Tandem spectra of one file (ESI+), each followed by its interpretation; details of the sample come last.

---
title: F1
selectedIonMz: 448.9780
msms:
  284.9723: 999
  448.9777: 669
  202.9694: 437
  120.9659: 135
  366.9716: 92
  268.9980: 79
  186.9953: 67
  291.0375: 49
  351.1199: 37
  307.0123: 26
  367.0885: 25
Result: Likely inorganic or metal-containing ion. It comes off at 0.4 min.

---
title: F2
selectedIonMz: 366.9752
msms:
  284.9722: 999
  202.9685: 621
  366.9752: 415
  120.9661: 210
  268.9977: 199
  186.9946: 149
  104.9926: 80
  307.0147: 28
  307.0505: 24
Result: Likely inorganic or metal-containing ion. It comes off at 0.4 min.

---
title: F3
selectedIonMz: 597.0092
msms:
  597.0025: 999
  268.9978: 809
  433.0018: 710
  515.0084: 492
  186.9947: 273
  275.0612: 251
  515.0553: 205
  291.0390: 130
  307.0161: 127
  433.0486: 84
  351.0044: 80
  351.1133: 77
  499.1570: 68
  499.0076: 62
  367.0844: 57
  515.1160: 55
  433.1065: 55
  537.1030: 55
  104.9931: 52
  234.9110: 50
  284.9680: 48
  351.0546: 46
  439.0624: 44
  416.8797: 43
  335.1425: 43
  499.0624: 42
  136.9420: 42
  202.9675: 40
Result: Reads as salt cluster ion (C14H21O14Na8+). It comes off at 0.4 min.

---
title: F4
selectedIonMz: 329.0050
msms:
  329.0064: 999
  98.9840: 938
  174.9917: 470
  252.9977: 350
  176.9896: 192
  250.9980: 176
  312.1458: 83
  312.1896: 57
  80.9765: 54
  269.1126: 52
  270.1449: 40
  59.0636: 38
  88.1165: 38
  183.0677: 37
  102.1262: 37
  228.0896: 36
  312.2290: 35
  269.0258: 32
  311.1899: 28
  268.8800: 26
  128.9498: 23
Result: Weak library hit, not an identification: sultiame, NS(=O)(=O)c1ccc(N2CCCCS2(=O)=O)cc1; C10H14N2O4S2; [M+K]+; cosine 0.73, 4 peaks. It comes off at 0.1 min.

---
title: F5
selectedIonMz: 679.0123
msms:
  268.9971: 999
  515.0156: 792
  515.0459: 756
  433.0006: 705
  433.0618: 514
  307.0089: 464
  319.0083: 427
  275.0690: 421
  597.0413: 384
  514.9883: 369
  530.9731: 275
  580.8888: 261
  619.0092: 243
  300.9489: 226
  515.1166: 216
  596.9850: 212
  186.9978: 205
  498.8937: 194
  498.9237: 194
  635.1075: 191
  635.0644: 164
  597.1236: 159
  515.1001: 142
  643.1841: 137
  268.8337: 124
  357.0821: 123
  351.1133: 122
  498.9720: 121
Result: Reads as salt cluster ion (C16H24O16Na9+). A better scan would help confirm this. It comes off at 0.4 min.

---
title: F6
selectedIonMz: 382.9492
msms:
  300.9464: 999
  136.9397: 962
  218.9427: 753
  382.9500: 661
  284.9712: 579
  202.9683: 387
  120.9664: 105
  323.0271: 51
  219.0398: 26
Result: Likely inorganic or metal-containing ion. It comes off at 0.4 min.

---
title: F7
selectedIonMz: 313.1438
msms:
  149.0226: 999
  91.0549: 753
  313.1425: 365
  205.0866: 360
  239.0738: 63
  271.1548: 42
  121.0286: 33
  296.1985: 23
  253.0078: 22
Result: [M+H]+ of C19H20O4; probably Benzyl butyl phthalate, CCCCOC(=O)c1ccccc1C(=O)OCc1ccccc1 or a near isomer. It comes off at 0.1 min.
Candidates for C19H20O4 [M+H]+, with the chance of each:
  Benzyl butyl phthalate, CCCCOC(=O)c1ccccc1C(=O)OCc1ccccc1: 0.45
  not listed: 0.55
Annotated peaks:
  m/z 91.0549 C7H7+
  m/z 149.0226 C8H5O3+
  m/z 205.0866 C12H13O3+
  m/z 313.1425 precursor

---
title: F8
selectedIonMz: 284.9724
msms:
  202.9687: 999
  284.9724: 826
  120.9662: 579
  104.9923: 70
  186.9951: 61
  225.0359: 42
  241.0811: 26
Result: Likely inorganic or metal-containing ion. It comes off at 0.4 min.

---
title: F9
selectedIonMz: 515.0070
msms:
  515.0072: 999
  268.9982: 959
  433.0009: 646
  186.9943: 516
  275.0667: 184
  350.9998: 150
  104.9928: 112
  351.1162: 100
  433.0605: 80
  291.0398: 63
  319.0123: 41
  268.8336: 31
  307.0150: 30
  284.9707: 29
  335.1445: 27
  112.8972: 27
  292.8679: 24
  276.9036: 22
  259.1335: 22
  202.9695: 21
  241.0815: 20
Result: Reads as salt cluster ion (C12H18O12Na7+). It comes off at 0.4 min.

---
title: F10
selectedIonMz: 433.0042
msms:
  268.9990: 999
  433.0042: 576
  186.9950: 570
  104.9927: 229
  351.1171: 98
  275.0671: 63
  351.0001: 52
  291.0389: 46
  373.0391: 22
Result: Reads as salt cluster ion (C10H15O10Na6+). It comes off at 0.4 min.

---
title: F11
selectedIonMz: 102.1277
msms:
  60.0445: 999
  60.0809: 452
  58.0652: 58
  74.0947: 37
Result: Precursor loses C3H6 to 60.0809. Small ions: 60.0809 C3H10N+, 58.0652 C3H8N+. It comes off at 0.2 min.

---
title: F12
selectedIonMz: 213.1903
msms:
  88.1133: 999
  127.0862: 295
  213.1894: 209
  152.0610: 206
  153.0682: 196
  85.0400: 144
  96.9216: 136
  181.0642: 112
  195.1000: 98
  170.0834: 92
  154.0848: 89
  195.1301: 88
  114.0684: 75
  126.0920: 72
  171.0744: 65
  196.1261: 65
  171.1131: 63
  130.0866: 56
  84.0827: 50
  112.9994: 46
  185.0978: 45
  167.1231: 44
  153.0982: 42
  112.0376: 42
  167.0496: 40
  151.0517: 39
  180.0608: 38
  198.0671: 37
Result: Unassigned. It comes off at 0.4 min.

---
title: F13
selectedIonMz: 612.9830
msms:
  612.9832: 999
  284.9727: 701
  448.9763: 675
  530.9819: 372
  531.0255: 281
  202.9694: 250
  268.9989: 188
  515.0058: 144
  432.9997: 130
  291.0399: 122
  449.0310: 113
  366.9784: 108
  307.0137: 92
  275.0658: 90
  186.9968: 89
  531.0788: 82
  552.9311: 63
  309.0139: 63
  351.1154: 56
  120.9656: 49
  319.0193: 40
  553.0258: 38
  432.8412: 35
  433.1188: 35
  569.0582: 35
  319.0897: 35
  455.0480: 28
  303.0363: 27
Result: Likely inorganic or metal-containing ion. It comes off at 0.4 min.

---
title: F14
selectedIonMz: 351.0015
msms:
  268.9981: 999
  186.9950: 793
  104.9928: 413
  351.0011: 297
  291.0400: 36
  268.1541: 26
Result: Reads as salt cluster ion (C8H12O8Na5+). It comes off at 0.4 min.

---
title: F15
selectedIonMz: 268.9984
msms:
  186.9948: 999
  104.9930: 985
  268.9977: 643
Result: Reads as salt cluster ion (C6H9O6Na4+). It comes off at 0.4 min.

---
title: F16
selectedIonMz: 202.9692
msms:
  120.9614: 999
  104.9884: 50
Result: Reads as salt cluster ion (C4H6O4Na2K+). It comes off at 0.4 min.

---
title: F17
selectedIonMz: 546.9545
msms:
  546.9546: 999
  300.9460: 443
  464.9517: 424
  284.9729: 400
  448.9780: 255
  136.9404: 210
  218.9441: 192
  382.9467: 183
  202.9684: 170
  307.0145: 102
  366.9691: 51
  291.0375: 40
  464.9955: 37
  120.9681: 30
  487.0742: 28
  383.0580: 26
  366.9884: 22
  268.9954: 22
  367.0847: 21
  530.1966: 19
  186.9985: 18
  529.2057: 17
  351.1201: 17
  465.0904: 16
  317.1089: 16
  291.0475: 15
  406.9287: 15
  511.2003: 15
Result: Likely inorganic or metal-containing ion. It comes off at 0.4 min.

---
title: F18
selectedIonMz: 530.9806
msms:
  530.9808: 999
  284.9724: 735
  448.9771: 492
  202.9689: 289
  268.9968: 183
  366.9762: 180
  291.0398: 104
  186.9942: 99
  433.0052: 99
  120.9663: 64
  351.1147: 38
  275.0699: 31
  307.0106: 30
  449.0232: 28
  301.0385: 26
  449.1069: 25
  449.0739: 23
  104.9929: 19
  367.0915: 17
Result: Likely inorganic or metal-containing ion. It comes off at 0.4 min.

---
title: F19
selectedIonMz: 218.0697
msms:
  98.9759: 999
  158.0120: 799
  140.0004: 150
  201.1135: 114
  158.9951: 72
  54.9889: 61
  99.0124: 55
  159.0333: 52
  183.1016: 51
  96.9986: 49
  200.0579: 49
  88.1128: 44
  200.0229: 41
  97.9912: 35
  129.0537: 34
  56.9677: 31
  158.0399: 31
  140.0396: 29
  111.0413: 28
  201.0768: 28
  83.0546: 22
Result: Reads as calcium adduct ion (CaC7H16NO4+). It comes off at 0.1 min.

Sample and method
Sample origin: Homo sapiens
Treatment: rest
Clinical group: healthy control
Method: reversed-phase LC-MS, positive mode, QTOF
Material: plasma
Data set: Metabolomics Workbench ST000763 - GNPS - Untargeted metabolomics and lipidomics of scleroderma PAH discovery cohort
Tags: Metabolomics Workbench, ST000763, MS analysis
